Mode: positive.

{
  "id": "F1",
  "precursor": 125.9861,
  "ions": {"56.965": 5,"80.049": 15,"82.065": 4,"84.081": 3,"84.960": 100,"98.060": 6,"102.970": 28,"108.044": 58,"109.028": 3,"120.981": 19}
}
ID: Likely calcium adduct ion: CaC3H4NO2+. It comes off at 97 s.

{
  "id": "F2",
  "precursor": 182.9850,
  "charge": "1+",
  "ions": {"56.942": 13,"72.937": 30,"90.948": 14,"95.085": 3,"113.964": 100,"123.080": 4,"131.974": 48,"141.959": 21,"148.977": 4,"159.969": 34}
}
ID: Likely inorganic or metal-containing ion. It comes off at 93 s.

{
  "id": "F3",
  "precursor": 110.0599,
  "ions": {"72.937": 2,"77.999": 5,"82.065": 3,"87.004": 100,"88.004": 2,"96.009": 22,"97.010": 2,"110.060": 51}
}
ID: Best ion formula, uncertain: C6H8NO+. Some main peaks are unassigned, so the spectrum may be mixed. It comes off at 97 s.

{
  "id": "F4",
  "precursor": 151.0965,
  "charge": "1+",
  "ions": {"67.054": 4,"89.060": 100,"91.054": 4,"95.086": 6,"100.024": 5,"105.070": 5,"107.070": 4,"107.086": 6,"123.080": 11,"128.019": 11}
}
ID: Tentatively Triethylene glycol, OCCOCCOCCO (C6H14O4, [M+H]+). Class: Organooxygen compounds. It comes off at 102 s.
Candidates for C6H14O4 [M+H]+, with the chance of each: Triethylene glycol, OCCOCCOCCO: 55%; other: 45%
Assigned peaks: 89.060 C4H9O2+ loss of C2H6O2; 107.070 C4H11O3+ loss of C2H4O

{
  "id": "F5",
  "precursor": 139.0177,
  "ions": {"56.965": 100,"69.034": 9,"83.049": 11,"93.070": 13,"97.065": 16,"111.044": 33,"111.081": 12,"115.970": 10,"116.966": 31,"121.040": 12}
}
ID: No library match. No formula scored well. It comes off at 97 s.

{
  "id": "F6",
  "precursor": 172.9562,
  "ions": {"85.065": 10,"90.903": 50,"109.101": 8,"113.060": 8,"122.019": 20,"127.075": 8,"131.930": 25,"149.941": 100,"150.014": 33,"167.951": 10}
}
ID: Likely iron adduct ion: FeC4H6N2Cl+. It comes off at 93 s.

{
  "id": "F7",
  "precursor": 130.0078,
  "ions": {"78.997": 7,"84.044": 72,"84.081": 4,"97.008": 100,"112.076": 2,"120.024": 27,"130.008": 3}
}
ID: Likely aluminium adduct ion: AlC3H5NO3+. It comes off at 92 s.

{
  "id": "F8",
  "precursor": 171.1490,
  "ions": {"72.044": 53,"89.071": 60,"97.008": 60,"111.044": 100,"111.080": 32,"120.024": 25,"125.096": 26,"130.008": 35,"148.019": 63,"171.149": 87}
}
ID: Best ion formula, uncertain: C9H19N2O+. This ion alone may not settle the call. It comes off at 93 s.

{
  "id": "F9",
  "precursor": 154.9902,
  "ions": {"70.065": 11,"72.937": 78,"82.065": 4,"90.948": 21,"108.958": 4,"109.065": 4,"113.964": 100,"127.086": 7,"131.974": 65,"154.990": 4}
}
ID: Likely inorganic or metal-containing ion. It comes off at 93 s.

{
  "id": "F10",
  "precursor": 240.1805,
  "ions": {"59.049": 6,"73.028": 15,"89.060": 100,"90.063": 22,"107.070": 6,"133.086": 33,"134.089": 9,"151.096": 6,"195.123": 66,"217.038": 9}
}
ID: [M+NH4]+ of C10H22O5; a weak lead is 3,6,9,12-Tetraoxatetradecan-1-ol, CCOCCOCCOCCOCCO or something close to it. It comes off at 95 s.
Candidates for C10H22O5 [M+NH4]+, with the chance of each: 3,6,9,12-Tetraoxatetradecan-1-ol, CCOCCOCCOCCOCCO: 44%; other: 56%
Assigned peaks: 59.049 C3H7O+; 73.028 C3H5O2+; 89.060 C4H9O2+; 107.070 C4H11O3+; 151.096 C6H15O4+ loss of C4H11NO; 195.123 C8H19O5+ loss of C2H7N

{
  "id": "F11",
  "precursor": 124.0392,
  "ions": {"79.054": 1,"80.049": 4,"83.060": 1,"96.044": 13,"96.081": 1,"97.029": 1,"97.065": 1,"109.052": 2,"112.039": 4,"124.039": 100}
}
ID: Likely formula C6H5NO2 ([M+H]+, ion C6H6NO2+). It comes off at 99 s.
Assigned peaks: 80.049 C5H6N+ loss of CO2; 96.044 C5H6NO+ loss of CO; 97.029 C5H5O2+ loss of HCN; 124.039 C6H6NO2+ (precursor)

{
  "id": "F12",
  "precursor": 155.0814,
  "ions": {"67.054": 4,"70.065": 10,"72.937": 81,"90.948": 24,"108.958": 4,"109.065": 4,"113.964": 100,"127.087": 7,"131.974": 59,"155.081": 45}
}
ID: Composition C7H11N2O2+; not identified further. Some main peaks are unassigned, so the spectrum may be mixed. It comes off at 97 s.

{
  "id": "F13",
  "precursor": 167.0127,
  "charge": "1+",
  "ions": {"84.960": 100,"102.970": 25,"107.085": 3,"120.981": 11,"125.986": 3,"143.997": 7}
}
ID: Likely inorganic or metal-containing ion. It comes off at 95 s.

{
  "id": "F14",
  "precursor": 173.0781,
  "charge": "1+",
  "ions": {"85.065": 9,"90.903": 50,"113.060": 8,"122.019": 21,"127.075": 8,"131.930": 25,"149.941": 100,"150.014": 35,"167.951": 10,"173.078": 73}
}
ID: Best ion formula, uncertain: C6H14NaO4+. Some main peaks are unassigned, so the spectrum may be mixed. It comes off at 92 s.

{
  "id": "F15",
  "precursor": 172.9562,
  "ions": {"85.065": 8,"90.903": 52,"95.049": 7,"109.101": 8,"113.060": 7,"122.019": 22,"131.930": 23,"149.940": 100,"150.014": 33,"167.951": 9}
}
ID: Likely iron adduct ion: FeC4H6N2Cl+. It comes off at 100 s.

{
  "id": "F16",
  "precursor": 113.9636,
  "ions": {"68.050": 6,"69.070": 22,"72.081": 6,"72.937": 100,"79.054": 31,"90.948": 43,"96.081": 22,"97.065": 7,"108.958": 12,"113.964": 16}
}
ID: Likely iron adduct ion: FeC2H4NO+. It comes off at 102 s.

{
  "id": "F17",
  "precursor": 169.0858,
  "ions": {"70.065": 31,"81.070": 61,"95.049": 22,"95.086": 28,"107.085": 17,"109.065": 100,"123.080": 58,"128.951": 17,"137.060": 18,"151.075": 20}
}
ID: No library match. No formula scored well. Losses from the precursor: H2O to 151.075, CH2O2 to 123.080, C2H4O2 to 109.065, C2H2O3 to 95.086. Small ions: 107.085 C8H11+, 95.086 C7H11+, 95.049 C6H7O+, 81.070 C6H9+. It comes off at 94 s.

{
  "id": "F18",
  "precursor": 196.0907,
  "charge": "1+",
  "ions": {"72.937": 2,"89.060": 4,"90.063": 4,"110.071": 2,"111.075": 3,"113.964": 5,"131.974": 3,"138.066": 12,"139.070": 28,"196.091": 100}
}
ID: Likely iron adduct ion: FeC10H20+. It comes off at 96 s.

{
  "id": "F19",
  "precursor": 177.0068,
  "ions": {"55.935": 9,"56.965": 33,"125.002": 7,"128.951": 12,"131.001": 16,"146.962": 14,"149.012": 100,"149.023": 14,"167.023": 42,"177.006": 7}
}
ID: Likely metal adduct ion. It comes off at 98 s.

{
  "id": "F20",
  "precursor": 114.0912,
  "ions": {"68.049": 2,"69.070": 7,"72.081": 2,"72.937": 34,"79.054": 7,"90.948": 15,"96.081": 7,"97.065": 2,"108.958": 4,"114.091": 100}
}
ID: Composition C6H12NO+; not identified further. May be an in-source fragment. It comes off at 94 s.

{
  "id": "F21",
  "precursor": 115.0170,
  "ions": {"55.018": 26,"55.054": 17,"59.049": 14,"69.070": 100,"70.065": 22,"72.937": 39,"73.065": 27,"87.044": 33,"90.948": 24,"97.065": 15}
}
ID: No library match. No formula scored well. It comes off at 100 s.

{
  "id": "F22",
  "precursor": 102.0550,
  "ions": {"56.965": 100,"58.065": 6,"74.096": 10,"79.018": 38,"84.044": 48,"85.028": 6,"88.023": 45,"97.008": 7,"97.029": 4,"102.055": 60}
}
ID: Best ion formula, uncertain: C4H8NO2+. Some main peaks are unassigned, so the spectrum may be mixed. It comes off at 96 s.

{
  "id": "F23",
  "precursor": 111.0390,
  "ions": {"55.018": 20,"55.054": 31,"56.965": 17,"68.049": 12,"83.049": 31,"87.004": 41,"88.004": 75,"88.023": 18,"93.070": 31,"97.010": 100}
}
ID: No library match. No formula scored well. It comes off at 100 s.

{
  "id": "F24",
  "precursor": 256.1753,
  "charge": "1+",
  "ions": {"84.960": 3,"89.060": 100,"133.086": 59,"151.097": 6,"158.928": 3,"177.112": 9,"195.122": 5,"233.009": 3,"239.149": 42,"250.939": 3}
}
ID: Likely pentaethylene glycol, OCCOCCOCCOCCOCCO (C10H22O6, [M+NH4]+). It comes off at 101 s.
Candidates for C10H22O6 [M+NH4]+, with the chance of each: pentaethylene glycol, OCCOCCOCCOCCOCCO: 74%; other: 26%
Assigned peaks: 89.060 C4H9O2+; 133.086 C6H13O3+; 151.097 C6H15O4+; 177.112 C8H17O4+ loss of C2H9NO2; 195.122 C8H19O5+ loss of C2H7NO; 239.149 C10H23O6+ loss of NH3

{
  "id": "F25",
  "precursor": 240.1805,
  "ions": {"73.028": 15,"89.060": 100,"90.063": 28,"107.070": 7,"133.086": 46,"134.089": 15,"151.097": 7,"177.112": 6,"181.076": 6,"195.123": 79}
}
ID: [M+NH4]+ of C10H22O5; a weak lead is 3,6,9,12-Tetraoxatetradecan-1-ol, CCOCCOCCOCCOCCO or something close to it. It comes off at 101 s.
Candidates for C10H22O5 [M+NH4]+, with the chance of each: 3,6,9,12-Tetraoxatetradecan-1-ol, CCOCCOCCOCCOCCO: 45%; other: 55%
Assigned peaks: 73.028 C3H5O2+; 89.060 C4H9O2+; 107.070 C4H11O3+; 151.097 C6H15O4+ loss of C4H11NO; 177.112 C8H17O4+ loss of C2H9NO; 195.123 C8H19O5+ loss of C2H7N

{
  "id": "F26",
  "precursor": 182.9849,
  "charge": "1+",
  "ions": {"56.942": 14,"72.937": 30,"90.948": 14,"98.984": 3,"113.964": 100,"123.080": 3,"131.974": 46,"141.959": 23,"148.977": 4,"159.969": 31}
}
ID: Likely inorganic or metal-containing ion. It comes off at 99 s.

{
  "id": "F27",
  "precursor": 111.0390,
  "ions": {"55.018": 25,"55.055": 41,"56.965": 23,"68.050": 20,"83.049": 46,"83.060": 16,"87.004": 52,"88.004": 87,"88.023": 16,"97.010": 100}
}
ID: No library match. No formula scored well. It comes off at 92 s.

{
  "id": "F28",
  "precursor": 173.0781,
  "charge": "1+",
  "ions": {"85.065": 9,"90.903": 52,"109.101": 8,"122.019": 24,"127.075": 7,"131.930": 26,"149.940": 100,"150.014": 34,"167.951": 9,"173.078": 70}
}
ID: Best ion formula, uncertain: C6H14NaO4+. Some main peaks are unassigned, so the spectrum may be mixed. It comes off at 98 s.

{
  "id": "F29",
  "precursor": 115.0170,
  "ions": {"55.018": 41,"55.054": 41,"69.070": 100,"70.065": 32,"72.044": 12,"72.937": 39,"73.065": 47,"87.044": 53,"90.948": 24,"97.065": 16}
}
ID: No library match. No formula scored well. It comes off at 93 s.

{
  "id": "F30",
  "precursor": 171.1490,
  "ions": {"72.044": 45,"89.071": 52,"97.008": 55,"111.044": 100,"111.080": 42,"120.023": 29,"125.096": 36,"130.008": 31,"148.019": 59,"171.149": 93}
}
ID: Best ion formula, uncertain: C9H19N2O+. This ion alone may not settle the call. It comes off at 99 s.

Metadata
Source given for the study: community of bacterial strains
Mass spectrometer: Q Exactive Plus
Preparation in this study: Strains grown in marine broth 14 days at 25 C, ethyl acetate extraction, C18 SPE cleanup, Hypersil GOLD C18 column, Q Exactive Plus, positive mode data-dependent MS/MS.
Setting: sponge inner cup
Material: bacterial culture ethyl acetate extract
Method: Q Exactive Plus, C18, positive mode
Medium: marine broth
Extract: ethyl acetate
Title: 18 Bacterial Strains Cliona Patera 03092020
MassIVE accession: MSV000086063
